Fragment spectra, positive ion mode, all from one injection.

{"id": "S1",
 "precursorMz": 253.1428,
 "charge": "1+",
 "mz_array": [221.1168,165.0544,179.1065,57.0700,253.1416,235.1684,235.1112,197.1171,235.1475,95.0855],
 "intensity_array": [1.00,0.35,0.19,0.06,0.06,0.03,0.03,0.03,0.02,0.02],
 "annotation": ["C13H17O3+","C9H9O3+","C11H15O2+","C4H9+","C14H21O4+ (precursor)","","","","",""]}
-> Likely formula C14H20O4 ([M+H]+, ion C14H21O4+). Retention time: 18.4 min.

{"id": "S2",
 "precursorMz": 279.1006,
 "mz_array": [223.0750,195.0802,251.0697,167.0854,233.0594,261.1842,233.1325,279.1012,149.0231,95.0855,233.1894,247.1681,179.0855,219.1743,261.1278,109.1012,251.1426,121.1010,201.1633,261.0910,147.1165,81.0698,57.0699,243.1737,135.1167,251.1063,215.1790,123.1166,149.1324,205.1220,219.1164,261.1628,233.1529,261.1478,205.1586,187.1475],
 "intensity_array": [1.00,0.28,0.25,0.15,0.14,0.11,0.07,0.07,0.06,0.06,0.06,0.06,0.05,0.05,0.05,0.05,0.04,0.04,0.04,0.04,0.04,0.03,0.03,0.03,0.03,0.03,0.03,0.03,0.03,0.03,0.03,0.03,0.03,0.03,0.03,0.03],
 "annotation": ["C15H11O2+","C14H11O+","C16H11O3+","C13H11+","C16H9O2+","","","C18H15O3+ (precursor)","C8H5O3+","","","","C14H11+","","","","","","","","","","","","","","","","","","","","","","",""]}
-> Likely formula C18H14O3 ([M+H]+, ion C18H15O3+). Retention time: 18.4 min.
Possible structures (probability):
- 2-ethoxy-3-phenylnaphthalene-1,4-dione, CCOC1=C(c2ccccc2)C(=O)c2ccccc2C1=O as [M+H]+ 49%
- 2-ethoxy-6-phenylnaphthalene-1,4-dione, CCOC1=CC(=O)c2cc(-c3ccccc3)ccc2C1=O as [M+H]+ 7%
- ethyl 2-[3-(2-hydroxyphenyl)prop-2-enoyl]benzoate, CCOC(=O)c1ccccc1C(=O)C=Cc1ccccc1O as [M+H-H2O]+ 4%
- CCOC1=C(c2ccccc2)C(=O)C(=O)c2ccccc21 as [M+H]+ (in silico) 3%
- other 37%

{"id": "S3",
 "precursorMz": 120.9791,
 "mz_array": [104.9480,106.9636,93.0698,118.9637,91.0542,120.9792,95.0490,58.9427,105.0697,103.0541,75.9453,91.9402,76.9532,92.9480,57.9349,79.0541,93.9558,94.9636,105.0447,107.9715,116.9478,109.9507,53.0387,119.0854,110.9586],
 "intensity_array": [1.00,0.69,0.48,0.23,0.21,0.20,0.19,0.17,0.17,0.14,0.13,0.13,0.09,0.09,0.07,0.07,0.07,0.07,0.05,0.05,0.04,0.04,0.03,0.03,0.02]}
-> Likely nickel adduct ion: NiC2H7O2+. Retention time: 18.4 min.

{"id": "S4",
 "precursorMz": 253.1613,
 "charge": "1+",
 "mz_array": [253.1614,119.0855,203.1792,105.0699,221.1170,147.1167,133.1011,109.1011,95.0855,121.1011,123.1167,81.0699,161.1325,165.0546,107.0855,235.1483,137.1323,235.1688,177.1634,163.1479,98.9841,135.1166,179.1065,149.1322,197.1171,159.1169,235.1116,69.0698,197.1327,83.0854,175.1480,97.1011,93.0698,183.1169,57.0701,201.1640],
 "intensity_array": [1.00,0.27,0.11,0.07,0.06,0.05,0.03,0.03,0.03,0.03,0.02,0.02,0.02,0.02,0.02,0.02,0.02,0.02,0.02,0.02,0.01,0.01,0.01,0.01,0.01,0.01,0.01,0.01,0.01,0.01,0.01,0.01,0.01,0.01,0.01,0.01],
 "annotation": ["C15H25OS+ (precursor)","C9H11+","C15H23+","C8H9+","","C11H15+","C10H13+","C8H13+","C7H11+","C9H13+","C9H15+","C6H9+","C12H17+","","C8H11+","","C10H17+","","C13H21+","C12H19+","","C10H15+","","C11H17+","","","","","","","","","","","",""]}
-> Ion formula probably C15H25OS+. A better scan would help confirm this. Retention time: 18.5 min.

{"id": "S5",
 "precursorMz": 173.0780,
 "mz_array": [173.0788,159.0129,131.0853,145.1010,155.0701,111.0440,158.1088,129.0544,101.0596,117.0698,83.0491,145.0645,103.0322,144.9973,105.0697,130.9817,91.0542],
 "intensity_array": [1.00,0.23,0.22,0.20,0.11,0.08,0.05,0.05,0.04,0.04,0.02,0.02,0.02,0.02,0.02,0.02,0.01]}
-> Ion formula probably C6H14NaO4+. This ion alone may not settle the call. Retention time: 18.5 min.

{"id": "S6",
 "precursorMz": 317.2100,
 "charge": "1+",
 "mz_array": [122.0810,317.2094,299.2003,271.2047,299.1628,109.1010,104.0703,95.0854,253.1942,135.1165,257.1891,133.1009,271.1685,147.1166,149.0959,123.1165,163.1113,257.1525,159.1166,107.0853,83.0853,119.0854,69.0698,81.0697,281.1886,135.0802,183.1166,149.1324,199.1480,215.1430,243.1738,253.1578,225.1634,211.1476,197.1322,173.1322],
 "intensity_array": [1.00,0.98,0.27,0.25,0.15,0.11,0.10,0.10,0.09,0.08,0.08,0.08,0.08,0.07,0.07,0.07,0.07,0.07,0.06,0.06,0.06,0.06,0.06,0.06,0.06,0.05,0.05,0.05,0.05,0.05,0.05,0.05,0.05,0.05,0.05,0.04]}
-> Ion formula probably C20H29O3+. Retention time: 18.5 min.

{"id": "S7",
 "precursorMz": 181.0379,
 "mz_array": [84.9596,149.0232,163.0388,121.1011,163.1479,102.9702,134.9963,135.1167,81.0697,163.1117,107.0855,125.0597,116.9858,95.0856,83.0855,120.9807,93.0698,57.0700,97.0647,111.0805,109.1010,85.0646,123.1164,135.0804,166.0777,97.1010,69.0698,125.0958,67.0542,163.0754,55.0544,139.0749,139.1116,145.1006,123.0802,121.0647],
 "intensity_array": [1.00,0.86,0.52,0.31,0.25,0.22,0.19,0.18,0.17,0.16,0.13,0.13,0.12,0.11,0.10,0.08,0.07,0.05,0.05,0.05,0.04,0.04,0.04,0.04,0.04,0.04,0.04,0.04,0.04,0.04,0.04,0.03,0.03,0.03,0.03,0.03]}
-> Likely calcium adduct ion: CaC4H13O5+. Retention time: 18.4 min.

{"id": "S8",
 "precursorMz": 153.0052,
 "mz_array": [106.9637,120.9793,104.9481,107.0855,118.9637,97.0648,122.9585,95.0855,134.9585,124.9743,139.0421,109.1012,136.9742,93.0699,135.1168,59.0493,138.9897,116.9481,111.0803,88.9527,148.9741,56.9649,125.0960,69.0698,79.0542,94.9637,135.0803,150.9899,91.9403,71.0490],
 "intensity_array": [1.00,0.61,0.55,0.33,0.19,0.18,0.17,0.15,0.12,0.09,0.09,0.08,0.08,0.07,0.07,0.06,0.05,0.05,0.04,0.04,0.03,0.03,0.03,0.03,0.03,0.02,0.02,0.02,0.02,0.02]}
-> Reads as inorganic or metal-containing ion. A better scan would help confirm this. Retention time: 18.5 min.

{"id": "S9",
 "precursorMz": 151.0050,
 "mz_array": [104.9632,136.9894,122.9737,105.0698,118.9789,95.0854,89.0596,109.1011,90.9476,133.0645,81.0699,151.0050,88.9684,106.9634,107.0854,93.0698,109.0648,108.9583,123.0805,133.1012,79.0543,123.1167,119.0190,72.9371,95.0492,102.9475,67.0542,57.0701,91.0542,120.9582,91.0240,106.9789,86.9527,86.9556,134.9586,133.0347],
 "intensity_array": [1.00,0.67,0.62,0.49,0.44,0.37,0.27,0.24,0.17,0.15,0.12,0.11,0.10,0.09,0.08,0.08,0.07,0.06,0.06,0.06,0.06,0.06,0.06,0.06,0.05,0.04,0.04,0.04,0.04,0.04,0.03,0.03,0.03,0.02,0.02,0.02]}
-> Reads as inorganic or metal-containing ion. Retention time: 18.4 min.

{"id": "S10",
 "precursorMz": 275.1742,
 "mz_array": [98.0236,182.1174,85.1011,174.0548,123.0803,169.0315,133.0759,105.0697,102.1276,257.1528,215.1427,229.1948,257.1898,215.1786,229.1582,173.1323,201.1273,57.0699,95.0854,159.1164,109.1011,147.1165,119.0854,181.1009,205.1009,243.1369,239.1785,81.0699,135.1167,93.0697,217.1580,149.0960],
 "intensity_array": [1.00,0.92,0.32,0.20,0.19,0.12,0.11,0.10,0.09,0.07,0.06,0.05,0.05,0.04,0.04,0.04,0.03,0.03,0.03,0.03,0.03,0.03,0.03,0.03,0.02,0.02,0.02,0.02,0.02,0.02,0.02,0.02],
 "annotation": ["C4H4NO2+","C10H16NO2+","C6H13+","C10H8NO2+","C8H11O+","","C8H9N2+","C8H9+","C6H16N+","","C15H19O+","","","","","","","","","","","","","","","","","","","","",""]}
-> Likely formula C16H22N2O2 ([M+H]+, ion C16H23N2O2+). Retention time: 18.5 min.
Possible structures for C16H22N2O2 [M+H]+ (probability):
- N'-(3,3-dimethylbutan-2-yl)-N-phenylbut-2-enediamide, CC(NC(=O)C=CC(=O)Nc1ccccc1)C(C)(C)C 11%
- other 89%

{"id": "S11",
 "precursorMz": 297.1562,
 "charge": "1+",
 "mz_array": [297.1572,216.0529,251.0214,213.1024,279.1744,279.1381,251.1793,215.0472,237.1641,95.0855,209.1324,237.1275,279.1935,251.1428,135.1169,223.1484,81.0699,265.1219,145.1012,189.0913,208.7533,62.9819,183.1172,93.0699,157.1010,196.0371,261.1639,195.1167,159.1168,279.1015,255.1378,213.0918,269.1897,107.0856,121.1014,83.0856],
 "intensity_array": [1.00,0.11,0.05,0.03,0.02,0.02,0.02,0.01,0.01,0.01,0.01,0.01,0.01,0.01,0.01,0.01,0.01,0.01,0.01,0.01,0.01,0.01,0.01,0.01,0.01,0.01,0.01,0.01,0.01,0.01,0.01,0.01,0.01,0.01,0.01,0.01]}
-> Ion formula probably C16H22N2NaO2+. This ion alone may not settle the call. Retention time: 18.5 min.

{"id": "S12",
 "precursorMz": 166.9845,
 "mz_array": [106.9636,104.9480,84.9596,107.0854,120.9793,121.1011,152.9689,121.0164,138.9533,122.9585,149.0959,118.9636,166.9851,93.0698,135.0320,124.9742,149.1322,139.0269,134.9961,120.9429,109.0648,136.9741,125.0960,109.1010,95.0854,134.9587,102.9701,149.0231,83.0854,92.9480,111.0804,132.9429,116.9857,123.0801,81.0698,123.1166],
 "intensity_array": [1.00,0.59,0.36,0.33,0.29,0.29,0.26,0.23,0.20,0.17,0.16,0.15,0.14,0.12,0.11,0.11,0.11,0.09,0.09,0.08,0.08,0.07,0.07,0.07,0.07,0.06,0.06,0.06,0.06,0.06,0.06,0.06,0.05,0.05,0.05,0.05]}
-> Likely nickel adduct ion: NiC3H9O4+. Retention time: 18.4 min.

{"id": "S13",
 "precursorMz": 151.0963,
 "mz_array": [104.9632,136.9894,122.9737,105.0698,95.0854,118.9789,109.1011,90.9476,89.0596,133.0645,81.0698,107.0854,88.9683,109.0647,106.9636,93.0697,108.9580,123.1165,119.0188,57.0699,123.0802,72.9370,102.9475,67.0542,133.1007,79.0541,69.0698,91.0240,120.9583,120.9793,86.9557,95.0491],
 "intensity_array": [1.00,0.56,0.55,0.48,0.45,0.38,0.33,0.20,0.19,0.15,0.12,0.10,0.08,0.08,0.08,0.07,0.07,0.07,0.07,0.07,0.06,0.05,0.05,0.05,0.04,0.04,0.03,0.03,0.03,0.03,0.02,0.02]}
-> Likely formula C6H14O4 ([M+H]+, ion C6H15O4+). Some main peaks are unassigned, so the spectrum may be mixed. Retention time: 18.4 min.

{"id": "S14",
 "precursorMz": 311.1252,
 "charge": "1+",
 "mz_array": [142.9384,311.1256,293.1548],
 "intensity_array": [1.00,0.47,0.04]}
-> Ion formula probably C17H20NaO4+. This ion alone may not settle the call. Some main peaks are unassigned, so the spectrum may be mixed. Retention time: 18.4 min.

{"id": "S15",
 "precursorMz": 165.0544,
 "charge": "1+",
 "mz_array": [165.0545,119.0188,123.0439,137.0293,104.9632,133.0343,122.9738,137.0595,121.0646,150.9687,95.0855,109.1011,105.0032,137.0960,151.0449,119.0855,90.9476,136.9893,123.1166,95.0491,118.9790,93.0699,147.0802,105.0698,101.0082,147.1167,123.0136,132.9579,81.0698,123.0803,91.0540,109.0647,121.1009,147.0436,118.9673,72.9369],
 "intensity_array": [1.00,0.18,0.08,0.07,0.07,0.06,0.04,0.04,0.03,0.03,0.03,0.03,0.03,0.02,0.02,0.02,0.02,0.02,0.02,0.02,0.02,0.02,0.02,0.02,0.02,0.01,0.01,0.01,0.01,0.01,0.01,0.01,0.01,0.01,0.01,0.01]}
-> Composition C9H9O3+; not identified further. A better scan would help confirm this. Retention time: 18.4 min.

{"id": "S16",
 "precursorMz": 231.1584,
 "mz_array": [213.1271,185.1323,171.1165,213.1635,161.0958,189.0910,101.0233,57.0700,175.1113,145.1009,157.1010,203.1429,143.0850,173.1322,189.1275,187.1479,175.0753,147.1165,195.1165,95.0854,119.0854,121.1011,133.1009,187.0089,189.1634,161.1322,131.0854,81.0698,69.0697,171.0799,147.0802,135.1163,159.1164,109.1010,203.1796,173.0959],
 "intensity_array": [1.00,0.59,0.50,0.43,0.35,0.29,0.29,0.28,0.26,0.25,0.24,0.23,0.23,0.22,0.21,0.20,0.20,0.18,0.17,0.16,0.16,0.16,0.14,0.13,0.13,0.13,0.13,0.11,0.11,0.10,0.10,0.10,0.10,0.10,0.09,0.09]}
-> Ion formula probably C12H23O4+. The call may need more than this one scan. Retention time: 18.4 min.

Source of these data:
Acquired on: Q Exactive HF
Preparation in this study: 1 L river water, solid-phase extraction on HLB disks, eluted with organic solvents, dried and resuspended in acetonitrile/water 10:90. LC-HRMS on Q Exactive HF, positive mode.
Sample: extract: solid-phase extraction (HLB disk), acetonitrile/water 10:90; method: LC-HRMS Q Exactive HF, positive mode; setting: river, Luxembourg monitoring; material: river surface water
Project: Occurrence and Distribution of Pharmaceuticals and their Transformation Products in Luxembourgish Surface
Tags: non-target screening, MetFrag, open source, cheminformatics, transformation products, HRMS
